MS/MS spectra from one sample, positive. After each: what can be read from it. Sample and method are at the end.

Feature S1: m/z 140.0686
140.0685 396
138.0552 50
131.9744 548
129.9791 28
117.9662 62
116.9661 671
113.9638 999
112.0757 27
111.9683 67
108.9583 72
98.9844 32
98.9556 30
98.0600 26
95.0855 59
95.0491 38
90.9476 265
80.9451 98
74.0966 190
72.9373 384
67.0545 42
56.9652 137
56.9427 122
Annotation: No formula scored well. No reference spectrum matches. It comes off at 1.4 min.

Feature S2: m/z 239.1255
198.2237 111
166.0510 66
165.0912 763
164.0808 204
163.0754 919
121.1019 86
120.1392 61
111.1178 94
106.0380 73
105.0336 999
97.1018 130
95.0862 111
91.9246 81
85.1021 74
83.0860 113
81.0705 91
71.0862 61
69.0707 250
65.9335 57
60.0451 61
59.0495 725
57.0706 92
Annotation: Small ions: 111.1178 C8H15+, 97.1018 C7H13+, 95.0862 C7H11+, 85.1021 C6H13+, 83.0860 C6H11+, 81.0705 C6H9+, 71.0862 C5H11+, 69.0707 C5H9+, 60.0451 C2H6NO+, 59.0495 C3H7O+, 57.0706 C4H9+. No formula scored well. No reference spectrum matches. It comes off at 2.7 min.

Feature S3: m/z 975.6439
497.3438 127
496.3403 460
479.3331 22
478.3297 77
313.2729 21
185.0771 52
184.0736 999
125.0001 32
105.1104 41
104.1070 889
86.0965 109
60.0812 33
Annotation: Small ions: 104.1070 C5H14NO+, 86.0965 C5H12N+. No formula scored well. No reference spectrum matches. It comes off at 3.7 min.

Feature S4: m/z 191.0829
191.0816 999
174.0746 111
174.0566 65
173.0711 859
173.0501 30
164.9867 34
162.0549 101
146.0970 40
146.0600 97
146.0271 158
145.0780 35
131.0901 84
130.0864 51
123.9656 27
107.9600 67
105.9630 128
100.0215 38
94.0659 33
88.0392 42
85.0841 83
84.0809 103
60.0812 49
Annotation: Ion C10H11N2O2+, likely [M+H]+ of C10H10N2O2; structure open. It comes off at 0.6 min.
Chance of each structure for C10H10N2O2 [M+H]+: Procodazole, O=C(O)CCc1nc2ccccc2[nH]1: 0.24; 2-[(1S)-1-hydroxyethyl]-1H-quinazolin-4-one, CC(O)c1nc(O)c2ccccc2n1: 0.03; other: 0.73
Annotated peaks: 191.0816 = C10H11N2O2+ (precursor); 173.0711 = C10H9N2O+; 162.0549 = C9H8NO2+; 146.0600 = C9H8NO+; 88.0392 = C3H6NO2+

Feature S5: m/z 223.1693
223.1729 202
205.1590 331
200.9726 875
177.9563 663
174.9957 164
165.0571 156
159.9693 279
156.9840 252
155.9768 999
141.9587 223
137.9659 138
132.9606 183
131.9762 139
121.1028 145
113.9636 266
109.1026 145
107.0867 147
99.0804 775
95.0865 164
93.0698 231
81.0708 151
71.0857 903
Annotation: Ion formula C14H23O2+; adduct and structure open. Much of the strong signal is not assigned to this ion. It comes off at 3.2 min.

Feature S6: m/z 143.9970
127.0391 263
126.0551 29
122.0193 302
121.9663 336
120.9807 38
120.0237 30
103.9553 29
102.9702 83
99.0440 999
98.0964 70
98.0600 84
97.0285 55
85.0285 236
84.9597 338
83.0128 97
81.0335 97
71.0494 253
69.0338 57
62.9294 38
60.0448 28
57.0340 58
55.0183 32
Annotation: Small ions: 83.0128 C4H3O2+. No formula scored well. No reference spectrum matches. It comes off at 0.7 min.

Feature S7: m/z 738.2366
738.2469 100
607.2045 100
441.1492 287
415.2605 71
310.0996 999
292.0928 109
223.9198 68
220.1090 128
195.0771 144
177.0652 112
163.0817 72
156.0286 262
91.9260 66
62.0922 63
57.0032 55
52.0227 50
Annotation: Ion C28H41N7NaO13S+, likely [M+Na]+ of C28H41N7O13S; structure open. Likely class: Polypeptides. Another ion of the same compound would help confirm this. It comes off at 1.7 min.
Annotated peaks: 738.2469 = C28H41N7NaO13S+ (precursor); 177.0652 = C9H9N2O2+

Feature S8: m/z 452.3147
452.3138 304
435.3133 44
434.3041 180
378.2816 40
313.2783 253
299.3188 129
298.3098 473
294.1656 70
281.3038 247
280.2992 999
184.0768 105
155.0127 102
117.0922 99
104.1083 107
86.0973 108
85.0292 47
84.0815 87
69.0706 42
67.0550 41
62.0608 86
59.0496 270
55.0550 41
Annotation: Tentatively the lipid LPE O-17:1 (C22H46NO6P, [M+H]+). It comes off at 4.0 min.
Annotated peaks: 452.3138 = C22H47NO6P+ (precursor); 434.3041 = C22H45NO5P+; 298.3098 = C19H40NO+; 280.2992 = C19H38N+; 117.0922 = C6H13O2+; 86.0973 = C5H12N+; 85.0292 = C4H5O2+; 84.0815 = C5H10N+; 69.0706 = C5H9+; 67.0550 = C5H7+; 62.0608 = C2H8NO+; 59.0496 = C3H7O+; 55.0550 = C4H7+

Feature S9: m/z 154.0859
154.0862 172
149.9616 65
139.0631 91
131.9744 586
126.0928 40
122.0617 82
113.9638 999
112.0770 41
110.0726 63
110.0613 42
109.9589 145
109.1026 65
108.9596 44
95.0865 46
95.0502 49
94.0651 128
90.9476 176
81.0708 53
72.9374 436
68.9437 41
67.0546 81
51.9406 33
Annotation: Tentative composition C8H12NO2+. Much of the strong signal is not assigned to this ion. It comes off at 1.7 min.

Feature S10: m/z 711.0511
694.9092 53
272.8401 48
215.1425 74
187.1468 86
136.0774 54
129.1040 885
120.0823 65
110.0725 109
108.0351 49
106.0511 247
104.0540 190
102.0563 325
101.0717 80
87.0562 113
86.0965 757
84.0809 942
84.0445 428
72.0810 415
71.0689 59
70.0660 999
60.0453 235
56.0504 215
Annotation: Small ions: 101.0717 C4H9N2O+, 87.0562 C3H7N2O+, 86.0965 C5H12N+, 84.0809 C5H10N+, 84.0445 C4H6NO+, 72.0810 C4H10N+, 70.0660 C4H8N+, 60.0453 C2H6NO+, 56.0504 C3H6N+. No formula scored well. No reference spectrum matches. It comes off at 2.4 min.

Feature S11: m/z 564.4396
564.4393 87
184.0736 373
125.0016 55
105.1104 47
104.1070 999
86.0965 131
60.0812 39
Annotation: Ion C30H63NO6P+, likely [M+H]+ of C30H62NO6P; structure open. Likely class: Glycerophospholipids. It comes off at 5.3 min.
Annotated peaks: 564.4393 = C30H63NO6P+ (precursor); 184.0736 = C5H15NO4P+; 104.1070 = C5H14NO+; 86.0965 = C5H12N+

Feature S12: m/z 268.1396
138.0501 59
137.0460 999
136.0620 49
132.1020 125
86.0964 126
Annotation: Small ions: 86.0964 C5H12N+. No formula scored well. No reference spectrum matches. It comes off at 0.4 min.

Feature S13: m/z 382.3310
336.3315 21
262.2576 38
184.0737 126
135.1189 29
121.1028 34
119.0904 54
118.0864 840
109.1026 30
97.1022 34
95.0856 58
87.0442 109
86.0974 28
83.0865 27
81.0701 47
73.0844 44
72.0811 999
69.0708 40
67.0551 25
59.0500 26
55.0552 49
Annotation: Tentatively the lipid FA 18:1 amide of valine (C23H43NO3, [M+H]+). It comes off at 5.4 min.
Annotated peaks: 118.0864 = C5H12NO2+; 95.0856 = C7H11+; 87.0442 = C4H7O2+; 81.0701 = C6H9+; 72.0811 = C4H10N+; 55.0552 = C4H7+

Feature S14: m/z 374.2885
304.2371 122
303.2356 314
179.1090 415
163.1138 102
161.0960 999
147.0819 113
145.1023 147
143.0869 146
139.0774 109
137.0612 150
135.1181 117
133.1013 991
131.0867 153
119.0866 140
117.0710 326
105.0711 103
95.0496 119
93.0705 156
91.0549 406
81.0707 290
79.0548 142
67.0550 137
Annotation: Small ions: 145.1023 C11H13+, 133.1013 C10H13+, 131.0867 C10H11+, 119.0866 C9H11+, 117.0710 C9H9+, 95.0496 C6H7O+, 93.0705 C7H9+, 91.0549 C7H7+, 81.0707 C6H9+, 79.0548 C6H7+, 67.0550 C5H7+. No formula scored well. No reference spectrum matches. It comes off at 2.9 min.

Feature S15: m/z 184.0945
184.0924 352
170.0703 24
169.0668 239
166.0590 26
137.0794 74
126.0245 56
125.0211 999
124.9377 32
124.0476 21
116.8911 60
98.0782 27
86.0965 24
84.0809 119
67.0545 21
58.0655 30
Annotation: Ion C7H15NNaO3+, likely [M+Na]+ of C7H15NO3; structure open. It comes off at 0.3 min.
Annotated peaks: 184.0924 = C7H15NNaO3+ (precursor); 125.0211 = C4H6NaO3+; 84.0809 = C5H10N+

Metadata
Source: Mus musculus
Instrument: Q-Exactive
Preparation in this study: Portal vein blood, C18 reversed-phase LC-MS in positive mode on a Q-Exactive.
Run details: genotype: LDLR knockout; method: C18 reversed-phase, positive mode, Q-Exactive; treatment: intermittent hypoxia (IHH); time: 6 weeks; latitude and longitude as deposited: 32.84 N, 117.26 W; material: portal vein blood; medium: high-fat diet
Title: Mouse Blood Metabolites
